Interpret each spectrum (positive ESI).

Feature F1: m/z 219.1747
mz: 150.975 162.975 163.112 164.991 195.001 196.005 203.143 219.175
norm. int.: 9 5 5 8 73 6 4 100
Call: Best ion formula, uncertain: C15H23O+. tR 318 s.

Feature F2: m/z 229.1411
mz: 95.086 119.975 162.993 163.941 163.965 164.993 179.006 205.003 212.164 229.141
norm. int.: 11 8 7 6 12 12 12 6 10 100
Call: Ion formula C12H21O4+; adduct and structure open. This scan alone may not settle the call. tR 319 s.

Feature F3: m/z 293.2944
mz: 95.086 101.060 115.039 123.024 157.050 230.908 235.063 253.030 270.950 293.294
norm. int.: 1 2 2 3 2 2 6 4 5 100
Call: Unassigned. tR 320 s.

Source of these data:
Acquired on: Q Exactive
Run type: blank
Dataset: ONR RatStudy
